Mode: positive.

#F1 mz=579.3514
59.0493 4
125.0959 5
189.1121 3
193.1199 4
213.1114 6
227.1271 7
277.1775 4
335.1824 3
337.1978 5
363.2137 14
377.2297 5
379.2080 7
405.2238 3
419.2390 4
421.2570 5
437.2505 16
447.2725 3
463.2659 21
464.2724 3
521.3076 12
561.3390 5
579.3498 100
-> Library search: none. Formula: undetermined. By mass alone: 125.0959 C8H13O+, 59.0493 C3H7O+. RT 314 s.

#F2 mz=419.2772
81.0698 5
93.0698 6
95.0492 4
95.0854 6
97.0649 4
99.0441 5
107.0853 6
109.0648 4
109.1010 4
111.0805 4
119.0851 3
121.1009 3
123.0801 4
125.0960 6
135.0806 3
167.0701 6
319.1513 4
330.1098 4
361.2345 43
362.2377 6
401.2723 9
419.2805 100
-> Likely formula C23H40O5 ([M+Na]+, ion C23H40NaO5+). (p = 0.76). RT 309 s.
Fragment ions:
  81.0698 = C6H9+
  93.0698 = C7H9+
  95.0492 = C6H7O+
  95.0854 = C7H11+
  97.0649 = C6H9O+
  99.0441 = C5H7O2+
  107.0853 = C8H11+
  109.0648 = C7H9O+
  109.1010 = C8H13+
  111.0805 = C7H11O+
  119.0851 = C9H11+
  121.1009 = C9H13+
  123.0801 = C8H11O+
  125.0960 = C8H13O+
  135.0806 = C9H11O+
  167.0701 = C9H11O3+
  319.1513 = C16H24NaO5+ (loss of C7H16)
  361.2345 = C20H34NaO4+ (loss of C3H6O)
  419.2805 = C23H40NaO5+ (precursor)
Structure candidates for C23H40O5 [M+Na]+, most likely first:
  CC1CCC2C3(C)COC(C)(C)OC3CCC2(C)C12CCC(CO)(CCO)O2: 0.10
  CCC1OC(=O)C(C)C2OC(C)(C)OC(C(C)CC(C)C(O)C=CC1C)C2C: 0.08
  something else: 0.82

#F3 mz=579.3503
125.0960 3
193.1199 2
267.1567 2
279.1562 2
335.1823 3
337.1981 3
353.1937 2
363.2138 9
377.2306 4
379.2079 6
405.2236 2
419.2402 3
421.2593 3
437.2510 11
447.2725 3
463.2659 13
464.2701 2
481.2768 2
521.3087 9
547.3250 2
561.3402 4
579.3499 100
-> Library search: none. Candidate ion formulas, none certain: C30H52NaO9+ (97% of fragment height). The first would be C30H52O9 as [M+Na]+. Assuming C30H52NaO9+: fragment formulas: 561.3402 C30H50NaO8+, 547.3250 C29H48NaO8+, 481.2768 C24H42NaO8+, 463.2659 C24H40NaO7+, 447.2725 C24H40NaO6+, 437.2510 C22H38NaO7+, 421.2593 C24H37O6+, 419.2402 C22H36NaO6+, 405.2236 C21H34NaO6+, 379.2079 C19H32NaO6+, 363.2138 C19H32NaO5+, 353.1937 C17H30NaO6+, 337.1981 C17H30NaO5+, 335.1823 C17H28NaO5+, 279.1562 C14H24NaO4+, 267.1567 C13H24NaO4+, 193.1199 C10H18NaO2+, 125.0960 C8H13O+. Losses from the precursor: H2O to 561.3402, CH4O to 547.3250. RT 304 s.

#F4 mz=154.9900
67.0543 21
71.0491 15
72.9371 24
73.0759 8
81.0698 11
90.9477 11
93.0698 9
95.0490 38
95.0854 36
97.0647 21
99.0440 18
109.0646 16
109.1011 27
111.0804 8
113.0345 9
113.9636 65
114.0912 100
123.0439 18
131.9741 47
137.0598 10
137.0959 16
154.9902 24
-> Reads as iron adduct ion (FeC4H7N2O+). A better scan would help confirm this. (p = 0.87). RT 307 s.

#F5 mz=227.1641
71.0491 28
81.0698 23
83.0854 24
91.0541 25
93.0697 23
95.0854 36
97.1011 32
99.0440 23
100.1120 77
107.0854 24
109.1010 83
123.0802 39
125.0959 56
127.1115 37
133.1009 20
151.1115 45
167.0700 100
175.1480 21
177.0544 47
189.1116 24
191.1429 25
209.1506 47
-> Likely formula C13H22O3 ([M+H]+, ion C13H23O3+). (p = 0.93). RT 316 s.
Fragment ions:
  71.0491 = C4H7O+ (loss of C9H16O2)
  81.0698 = C6H9+ (loss of C7H14O3)
  83.0854 = C6H11+ (loss of C7H12O3)
  91.0541 = C7H7+ (loss of C6H16O3)
  93.0697 = C7H9+ (loss of C6H14O3)
  95.0854 = C7H11+ (loss of C6H12O3)
  97.1011 = C7H13+ (loss of C6H10O3)
  99.0440 = C5H7O2+ (loss of C8H16O)
  107.0854 = C8H11+ (loss of C5H12O3)
  109.1010 = C8H13+ (loss of C5H10O3)
  123.0802 = C8H11O+ (loss of C5H12O2)
  125.0959 = C8H13O+ (loss of C5H10O2)
  127.1115 = C8H15O+ (loss of C5H8O2)
  133.1009 = C10H13+ (loss of C3H10O3)
  151.1115 = C10H15O+ (loss of C3H8O2)
  191.1429 = C13H19O+ (loss of 2 H2O)

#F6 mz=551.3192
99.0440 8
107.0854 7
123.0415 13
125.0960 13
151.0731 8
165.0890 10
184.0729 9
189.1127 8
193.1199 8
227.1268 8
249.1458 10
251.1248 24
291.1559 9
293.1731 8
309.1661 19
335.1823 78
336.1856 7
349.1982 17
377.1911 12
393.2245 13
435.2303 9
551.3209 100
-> Tentative composition C28H48NaO9+. (p = 0.69). RT 307 s.
Fragment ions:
  99.0440 = C5H7O2+
  107.0854 = C8H11+
  123.0415 = C5H8NaO2+
  125.0960 = C8H13O+
  151.0731 = C7H12NaO2+
  165.0890 = C8H14NaO2+
  184.0729 = C9H12O4+•
  189.1127 = C9H17O4+
  193.1199 = C10H18NaO2+
  227.1268 = C12H19O4+
  249.1458 = C13H22NaO3+
  251.1248 = C12H20NaO4+
  291.1559 = C15H24NaO4+
  309.1661 = C15H26NaO5+
  335.1823 = C17H28NaO5+
  349.1982 = C18H30NaO5+
  393.2245 = C20H34NaO6+ (loss of C8H14O3)
  551.3209 = C28H48NaO9+ (precursor)

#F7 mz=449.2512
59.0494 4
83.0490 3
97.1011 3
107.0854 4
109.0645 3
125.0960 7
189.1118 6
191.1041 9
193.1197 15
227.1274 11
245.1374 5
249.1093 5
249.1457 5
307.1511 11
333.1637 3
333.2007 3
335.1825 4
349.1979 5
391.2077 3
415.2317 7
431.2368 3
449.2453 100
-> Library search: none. Candidate ion formulas, none certain: C23H38NaO7+ (83% of fragment height). By mass alone: 125.0960 C8H13O+, 109.0645 C7H9O+, 107.0854 C8H11+, 97.1011 C7H13+, 83.0490 C5H7O+, 59.0494 C3H7O+. RT 295 s.

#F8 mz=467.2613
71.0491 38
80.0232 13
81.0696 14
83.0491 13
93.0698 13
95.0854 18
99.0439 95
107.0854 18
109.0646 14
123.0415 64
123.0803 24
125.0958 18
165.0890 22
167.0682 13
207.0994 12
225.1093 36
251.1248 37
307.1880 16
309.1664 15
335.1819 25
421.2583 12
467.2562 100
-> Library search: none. Candidate ion formulas, none certain: C23H40NaO8+ (91% of fragment height). By mass alone: 125.0958 C8H13O+, 123.0803 C8H11O+, 109.0646 C7H9O+, 107.0854 C8H11+, 99.0439 C5H7O2+, 95.0854 C7H11+, 93.0698 C7H9+, 83.0491 C5H7O+, 81.0696 C6H9+, 71.0491 C4H7O+. RT 291 s.

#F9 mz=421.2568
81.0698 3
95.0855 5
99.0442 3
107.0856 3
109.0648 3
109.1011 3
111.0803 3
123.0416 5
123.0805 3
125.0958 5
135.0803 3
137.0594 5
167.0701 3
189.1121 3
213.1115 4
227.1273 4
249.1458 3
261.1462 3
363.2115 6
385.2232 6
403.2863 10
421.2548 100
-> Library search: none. Formula: undetermined. By mass alone: 135.0803 C9H11O+, 125.0958 C8H13O+, 123.0805 C8H11O+, 111.0803 C7H11O+, 109.1011 C8H13+, 109.0648 C7H9O+, 107.0856 C8H11+, 99.0442 C5H7O2+, 95.0855 C7H11+, 81.0698 C6H9+. RT 297 s.

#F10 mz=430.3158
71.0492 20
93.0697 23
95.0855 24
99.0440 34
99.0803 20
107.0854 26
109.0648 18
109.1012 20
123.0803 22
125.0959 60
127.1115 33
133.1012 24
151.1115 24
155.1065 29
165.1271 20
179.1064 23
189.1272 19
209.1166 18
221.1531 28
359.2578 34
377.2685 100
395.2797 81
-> Likely formula C23H40O6 ([M+NH4]+, ion C23H44NO6+). (p = 0.90). RT 299 s.
Fragment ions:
  71.0492 = C4H7O+
  93.0697 = C7H9+
  95.0855 = C7H11+
  99.0440 = C5H7O2+
  99.0803 = C6H11O+
  107.0854 = C8H11+
  109.0648 = C7H9O+
  109.1012 = C8H13+
  123.0803 = C8H11O+
  125.0959 = C8H13O+
  127.1115 = C8H15O+
  133.1012 = C10H13+
  151.1115 = C10H15O+
  155.1065 = C9H15O2+
  165.1271 = C11H17O+
  179.1064 = C11H15O2+
  189.1272 = C13H17O+
  209.1166 = C12H17O3+
  221.1531 = C14H21O2+
  359.2578 = C23H35O3+ (loss of H9NO3)
  377.2685 = C23H37O4+ (loss of 2 H2O + NH3)
  395.2797 = C23H39O5+ (loss of H2O + NH3)

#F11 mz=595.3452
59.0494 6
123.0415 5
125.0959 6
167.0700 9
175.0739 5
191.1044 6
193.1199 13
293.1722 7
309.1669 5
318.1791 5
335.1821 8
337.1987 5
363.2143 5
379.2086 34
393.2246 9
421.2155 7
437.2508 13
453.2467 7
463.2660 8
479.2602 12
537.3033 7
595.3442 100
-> Likely formula C30H52O10 ([M+Na]+, ion C30H52NaO10+). (p = 0.80). RT 300 s.
Fragment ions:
  59.0494 = C3H7O+
  123.0415 = C5H8NaO2+
  125.0959 = C8H13O+
  167.0700 = C9H11O3+
  191.1044 = C10H16NaO2+
  193.1199 = C10H18NaO2+
  293.1722 = C15H26NaO4+
  309.1669 = C15H26NaO5+
  318.1791 = C17H27NaO4+•
  335.1821 = C17H28NaO5+
  337.1987 = C17H30NaO5+
  363.2143 = C19H32NaO5+
  379.2086 = C19H32NaO6+
  393.2246 = C20H34NaO6+
  437.2508 = C22H38NaO7+ (loss of C8H14O3)
  463.2660 = C24H40NaO7+ (loss of C6H12O3)
  479.2602 = C24H40NaO8+ (loss of C6H12O2)
  595.3442 = C30H52NaO10+ (precursor)

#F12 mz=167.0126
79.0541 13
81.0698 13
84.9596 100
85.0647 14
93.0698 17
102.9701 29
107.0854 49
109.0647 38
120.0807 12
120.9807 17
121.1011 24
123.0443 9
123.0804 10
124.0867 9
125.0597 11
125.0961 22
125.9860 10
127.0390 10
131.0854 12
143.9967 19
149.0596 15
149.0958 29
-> Likely inorganic or metal-containing ion. A better scan would help confirm this. (p = 0.78). RT 305 s.

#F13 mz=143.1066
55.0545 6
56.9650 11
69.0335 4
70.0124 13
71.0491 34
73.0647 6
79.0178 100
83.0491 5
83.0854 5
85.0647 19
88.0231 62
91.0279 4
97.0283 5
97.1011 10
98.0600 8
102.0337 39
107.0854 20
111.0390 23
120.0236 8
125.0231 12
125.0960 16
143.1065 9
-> Likely formula C8H14O2 ([M+H]+, ion C8H15O2+). Much of the strong signal is not assigned to this ion. RT 306 s.

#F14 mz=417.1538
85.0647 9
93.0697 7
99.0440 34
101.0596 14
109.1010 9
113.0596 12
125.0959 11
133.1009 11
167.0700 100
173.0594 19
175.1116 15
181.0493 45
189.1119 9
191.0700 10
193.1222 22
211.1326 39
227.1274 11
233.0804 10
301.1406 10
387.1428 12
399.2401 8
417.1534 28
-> Likely formula C22H24O8 ([M+H]+, ion C22H25O8+). (p = 0.79). RT 306 s.
Fragment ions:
  85.0647 = C5H9O+
  93.0697 = C7H9+
  99.0440 = C5H7O2+
  101.0596 = C5H9O2+
  109.1010 = C8H13+
  113.0596 = C6H9O2+
  125.0959 = C8H13O+
  133.1009 = C10H13+
  167.0700 = C9H11O3+
  173.0594 = C11H9O2+
  175.1116 = C12H15O+
  181.0493 = C9H9O4+
  189.1119 = C9H17O4+
  191.0700 = C11H11O3+
  193.1222 = C12H17O2+
  211.1326 = C12H19O3+
  227.1274 = C12H19O4+ (loss of C10H6O4)
  233.0804 = C13H13O4+ (loss of C9H12O4)
  387.1428 = C21H23O7+ (loss of CH2O)
  417.1534 = C22H25O8+ (precursor)

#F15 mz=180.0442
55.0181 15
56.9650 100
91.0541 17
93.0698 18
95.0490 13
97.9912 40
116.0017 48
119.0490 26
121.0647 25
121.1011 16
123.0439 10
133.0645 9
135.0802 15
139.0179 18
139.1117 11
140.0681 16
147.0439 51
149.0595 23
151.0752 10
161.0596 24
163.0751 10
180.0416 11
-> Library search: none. Formula: undetermined. By mass alone: 55.0181 C3H3O+. RT 290 s.

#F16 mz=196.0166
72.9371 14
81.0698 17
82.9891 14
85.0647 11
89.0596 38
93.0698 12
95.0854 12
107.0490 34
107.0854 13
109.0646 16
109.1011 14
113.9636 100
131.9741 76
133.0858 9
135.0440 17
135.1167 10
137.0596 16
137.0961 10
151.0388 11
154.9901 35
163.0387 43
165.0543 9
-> Reads as iron adduct ion (FeC6H10N3O+). (p = 0.60). RT 301 s.

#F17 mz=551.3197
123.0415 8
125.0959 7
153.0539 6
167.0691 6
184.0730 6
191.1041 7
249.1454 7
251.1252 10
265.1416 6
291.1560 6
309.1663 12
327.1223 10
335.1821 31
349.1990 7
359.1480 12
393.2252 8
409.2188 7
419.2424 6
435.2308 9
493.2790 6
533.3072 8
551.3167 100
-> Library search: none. Formula: undetermined. By mass alone: 125.0959 C8H13O+. RT 296 s.

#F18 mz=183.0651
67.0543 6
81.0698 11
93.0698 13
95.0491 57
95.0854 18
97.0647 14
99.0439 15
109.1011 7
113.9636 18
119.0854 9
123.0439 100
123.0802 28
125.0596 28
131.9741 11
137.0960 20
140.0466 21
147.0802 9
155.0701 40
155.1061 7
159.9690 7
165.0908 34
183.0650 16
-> Tentatively Syringaldehyde, COc1cc(C=O)cc(OC)c1O or a related isomer (C9H10O4, [M+H]+). (p = 0.56). RT 291 s.
Fragment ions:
  67.0543 = C5H7+ (loss of C4H4O4)
  81.0698 = C6H9+ (loss of C3H2O4)
  93.0698 = C7H9+ (loss of C2H2O4)
  95.0491 = C6H7O+ (loss of C3H4O3)
  95.0854 = C7H11+ (loss of C2O4)
  97.0647 = C6H9O+ (loss of C3H2O3)
  99.0439 = C5H7O2+ (loss of C4H4O2)
  123.0439 = C7H7O2+ (loss of C2H4O2)
  125.0596 = C7H9O2+ (loss of C2H2O2)
  140.0466 = C7H8O3+•
  155.0701 = C8H11O3+ (loss of CO)
  183.0650 = C9H11O4+ (precursor)
Structure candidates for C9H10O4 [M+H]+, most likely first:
  Syringaldehyde, COc1cc(C=O)cc(OC)c1O: 0.35
  2-hydroxy-3,4-dimethoxybenzaldehyde, COc1ccc(C=O)c(O)c1OC: 0.03
  methyl 5-formyl-4,5-dihydrooxepine-2-carboxylate, COC(=O)C1=CCC(C=O)C=CO1: 0.03
  something else: 0.59

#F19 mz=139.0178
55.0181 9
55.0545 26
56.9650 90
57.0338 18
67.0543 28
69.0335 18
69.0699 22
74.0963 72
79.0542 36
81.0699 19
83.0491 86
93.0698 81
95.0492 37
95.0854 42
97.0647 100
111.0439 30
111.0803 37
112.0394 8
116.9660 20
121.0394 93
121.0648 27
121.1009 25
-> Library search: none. Formula: undetermined. By mass alone: 57.0338 C3H5O+, 55.0545 C4H7+. RT 309 s.

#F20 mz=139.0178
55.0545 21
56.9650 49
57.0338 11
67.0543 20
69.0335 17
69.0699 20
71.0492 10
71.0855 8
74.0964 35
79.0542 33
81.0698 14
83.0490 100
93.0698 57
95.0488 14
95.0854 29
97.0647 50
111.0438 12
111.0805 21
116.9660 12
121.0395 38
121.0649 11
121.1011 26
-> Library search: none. Formula: undetermined. By mass alone: 57.0338 C3H5O+, 55.0545 C4H7+. RT 298 s.

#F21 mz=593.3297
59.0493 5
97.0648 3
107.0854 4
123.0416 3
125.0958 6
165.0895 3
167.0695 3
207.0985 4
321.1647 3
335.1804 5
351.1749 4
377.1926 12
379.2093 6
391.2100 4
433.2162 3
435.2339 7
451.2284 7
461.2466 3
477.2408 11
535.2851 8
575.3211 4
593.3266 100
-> Tentative composition C30H50NaO10+. (p = 0.60). RT 301 s.
Fragment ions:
  59.0493 = C3H7O+
  97.0648 = C6H9O+
  107.0854 = C8H11+
  123.0416 = C5H8NaO2+
  125.0958 = C8H13O+
  167.0695 = C9H11O3+
  207.0985 = C10H16NaO3+
  377.1926 = C19H30NaO6+
  379.2093 = C19H32NaO6+
  435.2339 = C22H36NaO7+ (loss of C8H14O3)
  451.2284 = C22H36NaO8+ (loss of C8H14O2)
  593.3266 = C30H50NaO10+ (precursor)

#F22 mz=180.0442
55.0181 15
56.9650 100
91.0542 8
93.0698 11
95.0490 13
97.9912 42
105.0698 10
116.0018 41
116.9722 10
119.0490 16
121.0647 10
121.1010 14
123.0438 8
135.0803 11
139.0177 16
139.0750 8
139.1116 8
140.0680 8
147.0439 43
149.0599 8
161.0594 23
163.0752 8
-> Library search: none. Formula: undetermined. By mass alone: 105.0698 C8H9+, 55.0181 C3H3O+. RT 312 s.

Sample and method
Source given for the study: built environment
Instrument: Q Exactive
Preparation in this study: Cotton swabs moistened with 50% ethanol; extracted in ethanol-water (1:1); C18 reverse phase LC, positive ESI, Q Exactive Plus; sulfadimethoxine internal standard.
Study design: Surfaces in office, research and teaching buildings were swabbed to profile the chemical makeup of the built environment. The design compares building types and surface materials, with blanks, pooled QC and standards as controls.
Sample: method: C18 positive ESI Q Exactive Plus; setting: office building; surface location: elevator_floorButton; material: plastic surface swab; extract: 50% ethanol
Dataset: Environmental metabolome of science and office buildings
Keywords: built environment
Accession: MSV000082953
